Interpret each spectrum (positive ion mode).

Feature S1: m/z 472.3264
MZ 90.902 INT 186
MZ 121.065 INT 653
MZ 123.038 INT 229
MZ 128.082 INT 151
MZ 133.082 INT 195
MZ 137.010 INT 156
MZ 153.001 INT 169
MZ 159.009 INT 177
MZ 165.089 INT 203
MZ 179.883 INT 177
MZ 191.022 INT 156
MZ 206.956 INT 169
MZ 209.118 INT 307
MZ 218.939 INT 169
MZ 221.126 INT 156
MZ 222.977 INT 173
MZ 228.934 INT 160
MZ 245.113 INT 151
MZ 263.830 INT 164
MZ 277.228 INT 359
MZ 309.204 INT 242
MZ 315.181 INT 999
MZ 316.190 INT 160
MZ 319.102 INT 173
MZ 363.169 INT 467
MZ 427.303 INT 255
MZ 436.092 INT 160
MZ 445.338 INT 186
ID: Losses from the precursor: CH3NO to 427.303. Low-mass fragments fit 128.082 C5H10N3O+, 121.065 C8H9O+. No confident formula. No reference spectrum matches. tR 6.1 min.

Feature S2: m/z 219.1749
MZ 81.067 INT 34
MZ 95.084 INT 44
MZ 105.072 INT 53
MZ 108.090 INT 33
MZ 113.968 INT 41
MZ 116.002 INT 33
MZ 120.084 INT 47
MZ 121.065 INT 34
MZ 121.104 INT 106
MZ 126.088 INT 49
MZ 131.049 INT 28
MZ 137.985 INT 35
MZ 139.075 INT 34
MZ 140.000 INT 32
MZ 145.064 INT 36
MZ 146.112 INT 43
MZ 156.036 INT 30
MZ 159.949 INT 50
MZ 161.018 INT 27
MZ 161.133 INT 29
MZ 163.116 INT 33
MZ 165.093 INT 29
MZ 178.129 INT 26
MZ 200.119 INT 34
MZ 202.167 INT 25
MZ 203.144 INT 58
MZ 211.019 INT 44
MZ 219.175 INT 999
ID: Best ion formula, uncertain: C15H23O+. tR 5.5 min.

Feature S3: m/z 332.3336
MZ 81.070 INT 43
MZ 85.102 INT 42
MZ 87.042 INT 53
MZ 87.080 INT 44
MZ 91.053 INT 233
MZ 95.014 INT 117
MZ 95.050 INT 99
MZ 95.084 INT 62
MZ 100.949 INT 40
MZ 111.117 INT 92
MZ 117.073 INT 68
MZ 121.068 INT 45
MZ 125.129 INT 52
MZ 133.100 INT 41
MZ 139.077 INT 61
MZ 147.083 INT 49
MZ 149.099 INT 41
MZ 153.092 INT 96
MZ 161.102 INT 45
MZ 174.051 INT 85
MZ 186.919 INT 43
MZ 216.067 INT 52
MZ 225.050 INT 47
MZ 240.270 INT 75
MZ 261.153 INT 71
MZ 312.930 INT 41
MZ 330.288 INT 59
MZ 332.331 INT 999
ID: Low-mass fragments fit 111.117 C8H15+, 95.014 C5H3O2+, 85.102 C6H13+, 81.070 C6H9+. No confident formula. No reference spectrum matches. tR 5.6 min.

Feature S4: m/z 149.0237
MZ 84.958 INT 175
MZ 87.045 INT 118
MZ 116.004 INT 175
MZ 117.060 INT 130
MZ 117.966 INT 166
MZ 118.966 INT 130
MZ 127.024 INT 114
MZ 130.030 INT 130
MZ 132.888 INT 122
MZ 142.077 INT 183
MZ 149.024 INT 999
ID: Ion formula C8H5O3+; adduct and structure open. A better scan would help confirm this. tR 5.7 min.

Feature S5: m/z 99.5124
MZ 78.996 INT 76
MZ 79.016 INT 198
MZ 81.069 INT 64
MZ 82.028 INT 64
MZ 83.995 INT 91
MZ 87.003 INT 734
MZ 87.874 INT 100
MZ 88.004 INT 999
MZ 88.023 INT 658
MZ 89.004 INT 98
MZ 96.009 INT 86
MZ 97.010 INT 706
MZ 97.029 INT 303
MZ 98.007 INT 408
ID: No confident formula. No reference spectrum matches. tR 6.4 min.

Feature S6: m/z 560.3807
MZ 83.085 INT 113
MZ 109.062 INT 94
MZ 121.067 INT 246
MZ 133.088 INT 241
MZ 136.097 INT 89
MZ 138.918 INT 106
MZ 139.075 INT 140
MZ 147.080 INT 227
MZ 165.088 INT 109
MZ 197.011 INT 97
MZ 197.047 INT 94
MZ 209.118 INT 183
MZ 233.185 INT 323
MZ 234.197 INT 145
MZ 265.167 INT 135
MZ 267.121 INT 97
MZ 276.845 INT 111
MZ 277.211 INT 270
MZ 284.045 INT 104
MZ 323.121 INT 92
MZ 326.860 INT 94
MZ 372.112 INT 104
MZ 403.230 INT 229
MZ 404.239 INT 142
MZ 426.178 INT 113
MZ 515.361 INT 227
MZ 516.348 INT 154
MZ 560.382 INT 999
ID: Best ion formula, uncertain: C29H54NO9+. This spectrum alone may not be enough to confirm it. tR 6.0 min.

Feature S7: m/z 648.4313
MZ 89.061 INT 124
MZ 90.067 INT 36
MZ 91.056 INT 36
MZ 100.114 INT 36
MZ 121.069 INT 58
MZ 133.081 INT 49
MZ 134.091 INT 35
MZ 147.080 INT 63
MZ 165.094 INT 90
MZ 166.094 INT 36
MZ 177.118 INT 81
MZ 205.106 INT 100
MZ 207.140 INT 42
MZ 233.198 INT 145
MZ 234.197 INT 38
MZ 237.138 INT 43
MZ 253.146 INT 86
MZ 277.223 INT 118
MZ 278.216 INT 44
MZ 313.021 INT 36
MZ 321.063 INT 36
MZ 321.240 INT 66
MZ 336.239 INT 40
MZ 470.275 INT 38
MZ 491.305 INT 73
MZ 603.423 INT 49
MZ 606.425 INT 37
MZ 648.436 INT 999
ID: Best ion formula, uncertain: C33H62NO11+. This spectrum alone may not be enough to confirm it. tR 6.0 min.

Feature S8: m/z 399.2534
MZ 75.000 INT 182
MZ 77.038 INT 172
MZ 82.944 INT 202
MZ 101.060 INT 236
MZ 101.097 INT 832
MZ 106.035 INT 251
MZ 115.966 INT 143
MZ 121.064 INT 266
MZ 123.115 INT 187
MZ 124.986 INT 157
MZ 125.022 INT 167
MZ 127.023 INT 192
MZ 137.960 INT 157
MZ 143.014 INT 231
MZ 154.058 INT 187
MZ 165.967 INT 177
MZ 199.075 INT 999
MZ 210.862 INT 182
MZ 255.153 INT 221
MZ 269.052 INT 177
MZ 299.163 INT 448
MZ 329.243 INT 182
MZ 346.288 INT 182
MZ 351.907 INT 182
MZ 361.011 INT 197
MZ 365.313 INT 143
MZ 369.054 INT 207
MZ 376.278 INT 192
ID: [M+H]+ of C18H39O7P; best candidate, uncertain: Tri(butoxyethyl)phosphate, CCCCOCCOP(=O)(OCCOCCCC)OCCOCCCC. tR 5.5 min.

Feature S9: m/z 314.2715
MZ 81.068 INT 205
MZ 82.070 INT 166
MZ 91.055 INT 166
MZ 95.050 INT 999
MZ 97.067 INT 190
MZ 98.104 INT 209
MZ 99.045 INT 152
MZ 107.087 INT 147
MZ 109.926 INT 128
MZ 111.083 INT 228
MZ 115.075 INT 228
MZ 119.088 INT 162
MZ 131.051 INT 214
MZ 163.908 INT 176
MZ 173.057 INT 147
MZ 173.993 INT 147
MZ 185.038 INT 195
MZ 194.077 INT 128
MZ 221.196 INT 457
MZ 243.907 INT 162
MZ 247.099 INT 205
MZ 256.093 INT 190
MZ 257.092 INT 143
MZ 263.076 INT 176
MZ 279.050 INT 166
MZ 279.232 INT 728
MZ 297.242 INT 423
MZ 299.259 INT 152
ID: Best ion formula, uncertain: C18H36NO3+. A better scan would help confirm this. Much of the strong signal is not assigned to this ion. tR 6.0 min.

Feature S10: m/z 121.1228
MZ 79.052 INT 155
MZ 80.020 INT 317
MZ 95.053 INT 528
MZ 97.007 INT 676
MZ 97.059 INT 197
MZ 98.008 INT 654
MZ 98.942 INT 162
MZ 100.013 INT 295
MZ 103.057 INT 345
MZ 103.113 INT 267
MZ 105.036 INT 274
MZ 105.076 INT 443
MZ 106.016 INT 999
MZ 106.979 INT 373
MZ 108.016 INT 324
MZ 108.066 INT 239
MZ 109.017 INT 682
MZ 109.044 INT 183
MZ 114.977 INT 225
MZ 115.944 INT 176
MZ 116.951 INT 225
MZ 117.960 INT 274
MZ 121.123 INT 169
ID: Best ion formula, uncertain: C6H17O2+. Another ion of the same compound would help confirm this. Much of the strong signal is not assigned to this ion. tR 6.4 min.

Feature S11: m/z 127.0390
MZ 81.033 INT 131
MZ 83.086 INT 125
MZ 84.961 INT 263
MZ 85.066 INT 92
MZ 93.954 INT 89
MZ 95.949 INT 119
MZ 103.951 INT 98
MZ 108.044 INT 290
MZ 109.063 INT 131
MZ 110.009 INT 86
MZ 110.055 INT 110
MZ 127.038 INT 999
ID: Best ion formula, uncertain: C6H7O3+. This spectrum alone may not be enough to confirm it. tR 6.2 min.

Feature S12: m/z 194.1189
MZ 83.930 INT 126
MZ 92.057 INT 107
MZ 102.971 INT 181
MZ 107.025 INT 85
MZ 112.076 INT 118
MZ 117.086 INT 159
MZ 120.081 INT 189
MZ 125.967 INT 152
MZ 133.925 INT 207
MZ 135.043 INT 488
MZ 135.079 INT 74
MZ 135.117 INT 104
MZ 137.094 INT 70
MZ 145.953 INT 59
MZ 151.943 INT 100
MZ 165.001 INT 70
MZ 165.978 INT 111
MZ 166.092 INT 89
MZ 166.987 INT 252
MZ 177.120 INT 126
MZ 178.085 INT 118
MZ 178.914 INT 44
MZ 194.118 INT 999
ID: Best ion formula, uncertain: C11H16NO2+. A better scan would help confirm this. tR 6.1 min.

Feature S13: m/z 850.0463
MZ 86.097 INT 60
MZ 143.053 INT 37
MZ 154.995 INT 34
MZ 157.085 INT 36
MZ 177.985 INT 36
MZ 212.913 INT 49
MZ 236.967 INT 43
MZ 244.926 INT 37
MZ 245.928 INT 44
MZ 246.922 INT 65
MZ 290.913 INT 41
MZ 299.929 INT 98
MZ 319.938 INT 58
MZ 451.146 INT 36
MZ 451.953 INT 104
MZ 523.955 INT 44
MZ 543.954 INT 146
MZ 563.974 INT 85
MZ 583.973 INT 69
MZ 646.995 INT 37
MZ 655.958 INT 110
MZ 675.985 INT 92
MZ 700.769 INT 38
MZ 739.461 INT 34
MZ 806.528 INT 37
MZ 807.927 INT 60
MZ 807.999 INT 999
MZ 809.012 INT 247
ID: Losses from the precursor: C3H6 to 807.999. Low-mass fragments fit 86.097 C5H12N+. No confident formula. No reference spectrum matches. tR 5.5 min.

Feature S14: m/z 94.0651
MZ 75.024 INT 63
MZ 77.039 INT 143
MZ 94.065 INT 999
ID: Ion formula C6H8N+; adduct and structure open. tR 5.8 min.
Assigned peaks: m/z 77.039 C6H5+ (NH3 lost) | m/z 94.065 C6H8N+ precursor

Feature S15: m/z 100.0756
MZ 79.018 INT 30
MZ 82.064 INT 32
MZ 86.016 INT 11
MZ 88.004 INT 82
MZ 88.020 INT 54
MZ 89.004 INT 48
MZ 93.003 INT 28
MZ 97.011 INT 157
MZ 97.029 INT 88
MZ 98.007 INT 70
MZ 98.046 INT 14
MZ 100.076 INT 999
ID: Best ion formula, uncertain: C5H10NO+. Another ion of the same compound would help confirm this. tR 6.3 min.

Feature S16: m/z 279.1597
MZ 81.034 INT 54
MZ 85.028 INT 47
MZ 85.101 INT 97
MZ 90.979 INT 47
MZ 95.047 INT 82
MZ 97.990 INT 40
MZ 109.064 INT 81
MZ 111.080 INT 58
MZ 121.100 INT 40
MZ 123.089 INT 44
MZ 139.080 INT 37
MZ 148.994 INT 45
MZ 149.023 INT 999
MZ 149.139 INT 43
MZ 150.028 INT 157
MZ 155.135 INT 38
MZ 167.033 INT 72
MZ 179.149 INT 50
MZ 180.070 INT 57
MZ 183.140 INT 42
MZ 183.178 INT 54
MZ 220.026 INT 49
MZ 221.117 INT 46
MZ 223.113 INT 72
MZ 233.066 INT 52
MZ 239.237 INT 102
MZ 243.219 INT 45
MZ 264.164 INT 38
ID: Ion C16H23O4+, likely [M+H]+ of C16H22O4; structure open. Class: Benzene and substituted derivatives. tR 5.7 min.
Assigned peaks: m/z 81.034 C5H5O+ (C11H18O3 lost) | m/z 85.028 C4H5O2+ (C12H18O2 lost) | m/z 85.101 C6H13+ (C10H10O4 lost) | m/z 109.064 C7H9O+ (C9H14O3 lost) | m/z 149.023 C8H5O3+ (C8H18O lost) | m/z 221.117 C13H17O3+ (C3H6O lost)

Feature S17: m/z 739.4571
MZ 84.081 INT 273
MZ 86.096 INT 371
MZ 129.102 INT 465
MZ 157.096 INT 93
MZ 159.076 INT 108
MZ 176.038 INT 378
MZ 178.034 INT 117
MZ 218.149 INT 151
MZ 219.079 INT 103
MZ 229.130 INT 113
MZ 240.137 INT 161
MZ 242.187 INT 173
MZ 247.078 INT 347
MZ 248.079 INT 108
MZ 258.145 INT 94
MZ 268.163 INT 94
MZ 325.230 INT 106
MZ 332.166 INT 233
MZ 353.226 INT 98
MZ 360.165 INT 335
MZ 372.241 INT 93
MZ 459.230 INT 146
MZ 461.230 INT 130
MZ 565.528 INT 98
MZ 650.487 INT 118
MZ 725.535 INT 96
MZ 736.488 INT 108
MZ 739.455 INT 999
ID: Low-mass fragments fit 159.076 C6H11N2O3+, 86.096 C5H12N+, 84.081 C5H10N+. Possible markers: 86.096 (leucine or isoleucine immonium), 84.081 (lysine or pipecolate immonium). No confident formula. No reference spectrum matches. tR 6.4 min.

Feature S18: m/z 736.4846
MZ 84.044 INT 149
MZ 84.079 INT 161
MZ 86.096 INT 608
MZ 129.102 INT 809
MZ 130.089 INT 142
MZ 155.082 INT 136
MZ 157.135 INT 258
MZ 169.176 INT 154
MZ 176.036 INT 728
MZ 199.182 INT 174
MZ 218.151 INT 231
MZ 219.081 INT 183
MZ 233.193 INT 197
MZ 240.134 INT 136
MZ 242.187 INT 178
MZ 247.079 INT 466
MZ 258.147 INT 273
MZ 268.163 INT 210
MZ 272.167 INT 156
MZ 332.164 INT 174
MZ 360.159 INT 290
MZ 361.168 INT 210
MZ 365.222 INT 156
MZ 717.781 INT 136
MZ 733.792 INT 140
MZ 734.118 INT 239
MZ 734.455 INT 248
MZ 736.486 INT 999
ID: Low-mass fragments fit 157.135 C8H17N2O+, 86.096 C5H12N+, 84.044 C4H6NO+. Possible markers: 86.096 (leucine or isoleucine immonium), 84.044 (glutamate or glutamine fragment). No confident formula. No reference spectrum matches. tR 5.9 min.

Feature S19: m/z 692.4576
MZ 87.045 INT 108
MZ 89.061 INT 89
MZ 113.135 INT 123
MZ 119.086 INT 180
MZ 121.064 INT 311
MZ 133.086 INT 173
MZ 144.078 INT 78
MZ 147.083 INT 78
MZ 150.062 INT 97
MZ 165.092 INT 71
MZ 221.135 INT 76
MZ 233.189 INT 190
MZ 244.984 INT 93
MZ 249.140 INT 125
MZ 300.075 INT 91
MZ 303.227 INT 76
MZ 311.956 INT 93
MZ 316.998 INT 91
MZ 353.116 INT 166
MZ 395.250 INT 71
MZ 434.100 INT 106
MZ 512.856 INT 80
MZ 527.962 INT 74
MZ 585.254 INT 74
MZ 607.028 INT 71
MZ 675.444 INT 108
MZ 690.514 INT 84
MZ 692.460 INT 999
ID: Low-mass fragments fit 119.086 C9H11+, 89.061 C4H9O2+, 87.045 C4H7O2+. Possible markers: 89.061 (polyethylene glycol unit). No confident formula. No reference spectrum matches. tR 5.9 min.

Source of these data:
Instrument: maXis
Run type: blank
Project: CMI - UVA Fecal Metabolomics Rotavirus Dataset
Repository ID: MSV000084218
